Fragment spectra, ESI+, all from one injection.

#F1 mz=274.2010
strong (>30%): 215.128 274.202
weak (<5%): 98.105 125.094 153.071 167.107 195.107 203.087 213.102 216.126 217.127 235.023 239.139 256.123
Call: Precursor loses C3H9N to 215.128. Ranked ion formulas (unconfirmed): C14H28NO4+, score 0.11. Eluted at 159 s.

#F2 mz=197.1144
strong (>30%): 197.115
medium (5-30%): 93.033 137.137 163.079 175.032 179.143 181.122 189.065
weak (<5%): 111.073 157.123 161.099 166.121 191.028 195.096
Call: Tentative composition C11H17O3+. A better scan would help confirm this. Eluted at 192 s.

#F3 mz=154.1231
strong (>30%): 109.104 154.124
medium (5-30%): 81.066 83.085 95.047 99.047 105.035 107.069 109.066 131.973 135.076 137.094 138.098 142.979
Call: Tentative composition C9H16NO+. Some main peaks are unassigned, so the spectrum may be mixed. Eluted at 194 s.

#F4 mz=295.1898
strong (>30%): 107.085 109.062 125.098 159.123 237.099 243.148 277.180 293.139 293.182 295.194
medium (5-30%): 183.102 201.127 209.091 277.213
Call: Tentative composition C17H27O4+. Some main peaks are unassigned, so the spectrum may be mixed. Eluted at 194 s.

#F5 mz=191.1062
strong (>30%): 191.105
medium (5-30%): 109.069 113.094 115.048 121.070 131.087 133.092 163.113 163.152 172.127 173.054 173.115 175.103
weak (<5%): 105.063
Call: Tentative composition C12H15O2+. A better scan would help confirm this. Eluted at 202 s.

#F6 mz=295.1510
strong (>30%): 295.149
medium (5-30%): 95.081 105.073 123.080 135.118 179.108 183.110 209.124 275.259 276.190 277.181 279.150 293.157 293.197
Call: Tentative composition C14H24NaO5+. Another ion of the same compound would help confirm this. Eluted at 211 s.

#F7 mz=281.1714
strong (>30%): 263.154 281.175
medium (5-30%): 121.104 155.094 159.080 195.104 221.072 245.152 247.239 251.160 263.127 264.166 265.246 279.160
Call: Tentative composition C16H25O4+. A better scan would help confirm this. Some main peaks are unassigned, so the spectrum may be mixed. Eluted at 228 s.

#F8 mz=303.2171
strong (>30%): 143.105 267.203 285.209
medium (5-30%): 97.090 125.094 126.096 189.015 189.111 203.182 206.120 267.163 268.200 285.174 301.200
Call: Precursor loses H2O to 285.209. Eluted at 273 s.

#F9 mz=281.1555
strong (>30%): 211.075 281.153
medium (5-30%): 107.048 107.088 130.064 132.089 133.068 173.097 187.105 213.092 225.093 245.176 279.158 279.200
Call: Tentative composition C19H21O2+. A better scan would help confirm this. Eluted at 274 s.

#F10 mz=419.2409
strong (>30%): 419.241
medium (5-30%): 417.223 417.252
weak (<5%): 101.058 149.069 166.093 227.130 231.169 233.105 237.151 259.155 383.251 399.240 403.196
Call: Not annotated. Eluted at 281 s.

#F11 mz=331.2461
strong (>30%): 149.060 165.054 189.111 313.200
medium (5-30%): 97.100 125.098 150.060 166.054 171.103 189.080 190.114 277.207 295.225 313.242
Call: Tentative composition C18H35O5+. Eluted at 282 s.
Assigned peaks: 97.100 C7H13+ | 149.060 C9H9O2+ (loss of C9H26O3) | 171.103 C9H15O3+ (loss of C9H20O2) | 189.111 C9H17O4+ (loss of C9H18O) | 295.225 C18H31O3+ (loss of 2 H2O)

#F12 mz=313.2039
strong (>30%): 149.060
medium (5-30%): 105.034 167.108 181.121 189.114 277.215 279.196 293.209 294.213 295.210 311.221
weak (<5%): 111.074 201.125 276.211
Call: Ranked ion formulas (unconfirmed): C16H30N2O2P+, score 0.20. Eluted at 284 s.

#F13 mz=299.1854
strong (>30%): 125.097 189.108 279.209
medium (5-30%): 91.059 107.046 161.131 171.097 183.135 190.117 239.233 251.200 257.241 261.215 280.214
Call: Unknown. Eluted at 298 s.

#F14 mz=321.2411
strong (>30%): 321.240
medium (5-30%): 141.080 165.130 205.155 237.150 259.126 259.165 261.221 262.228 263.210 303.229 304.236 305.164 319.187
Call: Tentative composition C20H33O3+. Eluted at 316 s.

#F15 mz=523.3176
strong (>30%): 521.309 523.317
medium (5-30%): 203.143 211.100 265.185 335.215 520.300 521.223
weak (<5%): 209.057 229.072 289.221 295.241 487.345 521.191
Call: Ranked ion formulas (unconfirmed): C28H47N2O5S+, score 0.14. Eluted at 321 s.

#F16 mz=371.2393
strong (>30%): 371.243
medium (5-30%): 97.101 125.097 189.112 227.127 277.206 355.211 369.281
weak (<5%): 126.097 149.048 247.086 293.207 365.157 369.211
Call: By mass alone: 97.101 C7H13+. Eluted at 332 s.

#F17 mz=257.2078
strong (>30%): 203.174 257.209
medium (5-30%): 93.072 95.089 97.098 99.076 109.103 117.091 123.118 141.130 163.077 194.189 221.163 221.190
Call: Tentative composition C15H29O3+. A better scan would help confirm this. Eluted at 338 s.

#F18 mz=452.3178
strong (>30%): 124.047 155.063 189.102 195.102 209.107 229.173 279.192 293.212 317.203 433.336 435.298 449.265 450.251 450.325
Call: Tentative composition C22H46NO8+. A better scan would help confirm this. Some main peaks are unassigned, so the spectrum may be mixed. Eluted at 362 s.

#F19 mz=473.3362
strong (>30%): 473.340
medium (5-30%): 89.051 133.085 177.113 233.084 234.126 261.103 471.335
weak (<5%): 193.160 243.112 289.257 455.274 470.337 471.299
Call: Unknown. Eluted at 386 s.

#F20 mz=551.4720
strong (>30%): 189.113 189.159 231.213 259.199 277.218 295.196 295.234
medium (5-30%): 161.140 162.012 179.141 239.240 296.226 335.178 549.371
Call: Tentative composition C34H63O5+. A better scan would help confirm this. Some main peaks are unassigned, so the spectrum may be mixed. Eluted at 505 s.

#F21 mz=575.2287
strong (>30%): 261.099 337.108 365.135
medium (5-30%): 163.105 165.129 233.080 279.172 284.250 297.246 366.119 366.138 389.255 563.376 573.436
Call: Tentative composition C31H36NaO9+. A better scan would help confirm this. Eluted at 552 s.
Assigned peaks: 165.129 C11H17O+ | 261.099 C11H17O7+

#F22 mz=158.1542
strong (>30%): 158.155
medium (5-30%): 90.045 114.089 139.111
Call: Tentative composition C9H20NO+. A better scan would help confirm this. Eluted at 552 s.

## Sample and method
Organism: Homo sapiens
Mass spectrometer: maXis
Sample: clinical group: deceased; method: reverse phase C18, positive ESI, maXis II; extract: 80% methanol; material: skin swab; treatment: decomposition of donor body outdoors
Project: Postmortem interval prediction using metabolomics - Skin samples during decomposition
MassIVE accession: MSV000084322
